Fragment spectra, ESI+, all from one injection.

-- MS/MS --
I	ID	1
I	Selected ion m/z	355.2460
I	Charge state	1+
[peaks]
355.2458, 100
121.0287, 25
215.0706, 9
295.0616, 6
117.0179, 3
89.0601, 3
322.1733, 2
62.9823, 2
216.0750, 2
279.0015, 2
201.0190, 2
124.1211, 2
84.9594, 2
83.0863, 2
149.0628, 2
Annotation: Fragments with one fitting formula: 89.0601 C4H9O2+, 83.0863 C6H11+. Retention time: 361 s.

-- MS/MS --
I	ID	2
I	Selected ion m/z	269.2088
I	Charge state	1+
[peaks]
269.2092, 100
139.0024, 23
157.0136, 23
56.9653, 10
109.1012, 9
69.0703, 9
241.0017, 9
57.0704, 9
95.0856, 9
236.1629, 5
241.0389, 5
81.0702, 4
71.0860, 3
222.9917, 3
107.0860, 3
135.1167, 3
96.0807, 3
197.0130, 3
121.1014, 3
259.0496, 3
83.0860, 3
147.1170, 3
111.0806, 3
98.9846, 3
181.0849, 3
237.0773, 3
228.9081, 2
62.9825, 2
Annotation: Fragments with one fitting formula: 71.0860 C5H11+, 69.0703 C5H9+, 57.0704 C4H9+. Retention time: 365 s.

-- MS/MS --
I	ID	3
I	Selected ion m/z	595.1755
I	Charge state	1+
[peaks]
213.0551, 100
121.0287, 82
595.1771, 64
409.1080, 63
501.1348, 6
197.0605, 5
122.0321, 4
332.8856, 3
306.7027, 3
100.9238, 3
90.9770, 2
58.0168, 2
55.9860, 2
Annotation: Tentative composition C38H27O7+. Confidence 0.58. Retention time: 362 s.
Assigned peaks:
  595.1771: C38H27O7+ precursor
  501.1348: C32H21O6+ (C6H6O lost)
  409.1080: C26H17O5+
  213.0551: C13H9O3+
  197.0605: C13H9O2+

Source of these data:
MS platform: Q Exactive
Method: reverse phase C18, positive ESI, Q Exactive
Run type: blank
Title: ABX 3D Mouse Plates 1-16
Repository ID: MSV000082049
